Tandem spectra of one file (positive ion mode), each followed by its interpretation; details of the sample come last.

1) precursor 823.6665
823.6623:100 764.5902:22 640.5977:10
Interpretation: Lipid SM 41:1;O2 (C46H93N2O6P, [M+Na]+); chains and positions are not fixed. Retention time: 502 s.
Fragment ions: 823.6623 C46H93N2NaO6P+ (precursor) | 764.5902 C43H84NNaO6P+ loss of C3H9N

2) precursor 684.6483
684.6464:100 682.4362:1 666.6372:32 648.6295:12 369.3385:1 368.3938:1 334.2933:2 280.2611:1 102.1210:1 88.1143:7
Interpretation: A weak lead: Cer 42:0;O4, C42H85NO5, [M+H]+. Retention time: 503 s.
Fragment ions: 684.6464 C42H86NO5+ (precursor) | 666.6372 C42H84NO4+ loss of H2O | 648.6295 C42H82NO3+ loss of 2 H2O | 334.2933 C18H40NO4+

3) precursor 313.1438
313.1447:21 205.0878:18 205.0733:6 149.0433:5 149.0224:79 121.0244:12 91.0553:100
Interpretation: Best ion formula, uncertain: C19H21O4+. This scan alone may not settle the call. Retention time: 505 s.

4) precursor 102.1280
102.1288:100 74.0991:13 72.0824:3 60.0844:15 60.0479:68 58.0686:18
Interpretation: Best ion formula, uncertain: C6H16N+. Some main peaks are unassigned, so the spectrum may be mixed. Retention time: 508 s.

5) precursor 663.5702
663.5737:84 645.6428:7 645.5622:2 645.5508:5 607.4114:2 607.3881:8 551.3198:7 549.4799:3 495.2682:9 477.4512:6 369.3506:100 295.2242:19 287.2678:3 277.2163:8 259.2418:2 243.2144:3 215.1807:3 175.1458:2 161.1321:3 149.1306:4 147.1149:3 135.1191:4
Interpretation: Ion C45H75O3+, likely [M+H]+ of C45H74O3; structure open. Likely class: Steroids and steroid derivatives. This scan alone may not settle the call. Retention time: 511 s.
Fragment ions: 663.5737 C45H75O3+ (precursor) | 369.3506 C27H45+ | 277.2163 C18H29O2+

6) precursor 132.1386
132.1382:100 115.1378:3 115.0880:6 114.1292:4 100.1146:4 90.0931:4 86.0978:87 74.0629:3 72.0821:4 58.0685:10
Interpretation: Composition C7H18NO+; not identified further. This scan alone may not settle the call. Retention time: 513 s.

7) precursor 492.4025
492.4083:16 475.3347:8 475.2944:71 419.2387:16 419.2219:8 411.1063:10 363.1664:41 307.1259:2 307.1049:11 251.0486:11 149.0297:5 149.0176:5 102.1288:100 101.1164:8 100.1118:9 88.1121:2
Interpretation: Best ion formula, uncertain: C30H54NO4+. This spectrum alone may not be enough to confirm it. Retention time: 513 s.

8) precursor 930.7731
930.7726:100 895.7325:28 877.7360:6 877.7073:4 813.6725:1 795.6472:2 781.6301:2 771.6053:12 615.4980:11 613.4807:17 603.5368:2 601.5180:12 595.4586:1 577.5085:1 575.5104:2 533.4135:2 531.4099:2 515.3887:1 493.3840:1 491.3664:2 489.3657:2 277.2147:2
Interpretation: Composition C57H104NO8+; not identified further. Likely class: Glycerolipids. Retention time: 515 s.
Fragment ions: 930.7726 C57H104NO8+ (precursor) | 877.7360 C53H99NO8+• | 615.4980 C39H67O5+ | 613.4807 C39H65O5+ | 603.5368 C39H71O4+ | 601.5180 C39H69O4+ | 595.4586 C35H63O7+ | 493.3840 C37H49+ | 491.3664 C37H47+ | 277.2147 C18H29O2+

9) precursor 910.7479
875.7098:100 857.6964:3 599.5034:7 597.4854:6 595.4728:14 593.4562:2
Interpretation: Best ion formula, uncertain: C57H100NO7+. Retention time: 517 s.
Fragment ions: 875.7098 C57H95O6+ loss of H2O + NH3 | 599.5034 C39H67O4+ | 597.4854 C39H65O4+ | 595.4728 C39H63O4+

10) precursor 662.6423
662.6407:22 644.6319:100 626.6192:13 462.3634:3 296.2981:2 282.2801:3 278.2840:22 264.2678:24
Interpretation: A weak lead: Cer 43:2;O2, C43H83NO3, [M+H]+. Retention time: 518 s.
Fragment ions: 662.6407 C43H84NO3+ (precursor) | 644.6319 C43H82NO2+ loss of H2O | 278.2840 C19H36N+ | 264.2678 C18H34N+

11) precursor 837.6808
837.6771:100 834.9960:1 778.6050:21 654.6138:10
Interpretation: Likely the lipid SM 42:1;O2 (C47H95N2O6P, [M+Na]+). Retention time: 519 s.
Fragment ions: 837.6771 C47H95N2NaO6P+ (precursor) | 778.6050 C44H86NNaO6P+ loss of C3H9N | 654.6138 C42H81NNaO2+ loss of C5H14NO4P

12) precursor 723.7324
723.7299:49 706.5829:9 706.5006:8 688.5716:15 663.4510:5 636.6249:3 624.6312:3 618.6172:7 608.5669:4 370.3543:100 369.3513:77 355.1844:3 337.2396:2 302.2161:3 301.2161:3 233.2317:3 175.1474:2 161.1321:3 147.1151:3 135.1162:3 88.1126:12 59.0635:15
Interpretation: Low-mass fragments fit 88.1126 C5H14N+. Tentative formulas, best first: C46H95N2O3+, score 0.46. Retention time: 525 s.

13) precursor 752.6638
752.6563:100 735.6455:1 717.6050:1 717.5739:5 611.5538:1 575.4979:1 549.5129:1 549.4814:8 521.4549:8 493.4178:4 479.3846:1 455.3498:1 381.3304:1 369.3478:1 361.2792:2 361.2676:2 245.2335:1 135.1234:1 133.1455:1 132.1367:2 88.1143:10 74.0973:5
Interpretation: Low-mass fragments fit 133.1455 C5H17N4+, 74.0973 C4H12N+. Retention time: 526 s.

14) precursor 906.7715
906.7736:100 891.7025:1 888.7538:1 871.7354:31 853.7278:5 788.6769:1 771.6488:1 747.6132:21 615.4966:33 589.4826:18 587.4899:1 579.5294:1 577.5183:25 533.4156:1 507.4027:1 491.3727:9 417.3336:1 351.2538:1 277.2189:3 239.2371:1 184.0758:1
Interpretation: Composition C55H104NO8+; not identified further. Retention time: 527 s.
Fragment ions: 906.7736 C55H104NO8+ (precursor) | 871.7354 C55H99O7+ loss of H2O + NH3 | 853.7278 C55H97O6+ loss of 2 H2O + NH3 | 788.6769 C49H90NO6+ loss of C6H14O2 | 747.6132 C46H83O7+ loss of C9H21NO | 589.4826 C37H65O5+ | 577.5183 C37H69O4+ | 507.4027 C31H55O5+ | 491.3727 C30H51O5+ | 184.0758 C12H10NO+

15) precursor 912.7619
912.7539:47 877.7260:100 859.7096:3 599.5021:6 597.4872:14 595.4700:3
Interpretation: Best ion formula, uncertain: C57H102NO7+. Retention time: 527 s.
Fragment ions: 912.7539 C57H102NO7+ (precursor) | 877.7260 C57H97O6+ loss of H2O + NH3 | 599.5021 C39H67O4+ | 597.4872 C39H65O4+

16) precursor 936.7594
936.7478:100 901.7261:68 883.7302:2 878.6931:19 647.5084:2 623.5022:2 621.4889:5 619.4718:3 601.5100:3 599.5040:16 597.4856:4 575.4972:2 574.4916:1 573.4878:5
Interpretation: Best ion formula, uncertain: C59H102NO7+. Retention time: 527 s.
Fragment ions: 901.7261 C59H97O6+ loss of H2O + NH3 | 621.4889 C41H65O4+ | 619.4718 C41H63O4+ | 599.5040 C39H67O4+ | 597.4856 C39H65O4+ | 573.4878 C37H65O4+

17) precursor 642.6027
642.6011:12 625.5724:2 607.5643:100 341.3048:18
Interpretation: Best ion formula, uncertain: C39H80NO5+. Retention time: 531 s.
Fragment ions: 642.6011 C39H80NO5+ (precursor) | 607.5643 C39H75O4+ loss of H2O + NH3 | 341.3048 C21H41O3+

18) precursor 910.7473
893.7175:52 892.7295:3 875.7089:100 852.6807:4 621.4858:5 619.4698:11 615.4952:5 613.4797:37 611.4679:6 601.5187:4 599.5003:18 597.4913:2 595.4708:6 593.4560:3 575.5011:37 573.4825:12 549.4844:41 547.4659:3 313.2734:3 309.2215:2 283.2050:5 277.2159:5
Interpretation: Ion C57H100NO7+, likely [M+NH4]+ of C57H96O7; structure open. Likely class: Glycerolipids. Retention time: 538 s.
Fragment ions: 893.7175 C57H97O7+ loss of NH3 | 875.7089 C57H95O6+ loss of H2O + NH3 | 621.4858 C41H65O4+ | 615.4952 C39H67O5+ | 613.4797 C39H65O5+ | 611.4679 C39H63O5+ | 599.5003 C39H67O4+ | 595.4708 C39H63O4+ | 575.5011 C37H67O4+ | 549.4844 C35H65O4+ | 283.2050 C20H27O+ | 277.2159 C18H29O2+

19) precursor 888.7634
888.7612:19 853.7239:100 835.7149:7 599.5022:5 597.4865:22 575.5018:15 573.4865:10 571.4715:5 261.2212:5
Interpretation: Ion C55H102NO7+, likely [M+NH4]+ of C55H98O7; structure open. Likely class: Glycerolipids. Retention time: 540 s.
Fragment ions: 888.7612 C55H102NO7+ (precursor) | 853.7239 C55H97O6+ loss of H2O + NH3 | 835.7149 C55H95O5+ loss of 2 H2O + NH3 | 599.5022 C39H67O4+ | 575.5018 C37H67O4+ | 573.4865 C37H65O4+ | 571.4715 C37H63O4+ | 261.2212 C18H29O+

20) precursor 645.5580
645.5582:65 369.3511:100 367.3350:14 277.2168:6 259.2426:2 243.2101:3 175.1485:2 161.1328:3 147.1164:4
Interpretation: A weak lead: CE 18:4, C45H72O2, [M+H]+. Retention time: 544 s.
Fragment ions: 645.5582 C45H73O2+ (precursor) | 369.3511 C27H45+ | 367.3350 C27H43+ | 277.2168 C18H29O2+

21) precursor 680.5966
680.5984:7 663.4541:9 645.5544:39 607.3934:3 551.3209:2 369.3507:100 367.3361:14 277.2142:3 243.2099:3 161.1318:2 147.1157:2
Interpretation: Ion C45H78NO3+, likely [M+NH4]+ of C45H74O3; structure open. Likely class: Steroids and steroid derivatives. Retention time: 544 s.
Fragment ions: 680.5984 C45H78NO3+ (precursor) | 369.3507 C27H45+ | 367.3361 C27H43+

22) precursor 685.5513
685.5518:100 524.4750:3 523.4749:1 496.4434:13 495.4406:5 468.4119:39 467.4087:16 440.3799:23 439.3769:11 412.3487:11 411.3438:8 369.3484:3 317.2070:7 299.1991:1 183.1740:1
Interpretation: Composition C45H74NaO3+; not identified further. Another ion of the same compound would help confirm this. Retention time: 544 s.

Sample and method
Study design: Mice fed a 5% ethanol diet for 10 days were injected with adenovirus expressing shRNA against Bmal1 or a control shRNA (Lacz) to test how Bmal1 knockdown affects liver metabolism. Liver tissue from each group was pooled. Pooled plasma, lipid standards and pooled experiment samples served as QC and standards.
Method: positive mode
Run type: pooled QC
Dataset: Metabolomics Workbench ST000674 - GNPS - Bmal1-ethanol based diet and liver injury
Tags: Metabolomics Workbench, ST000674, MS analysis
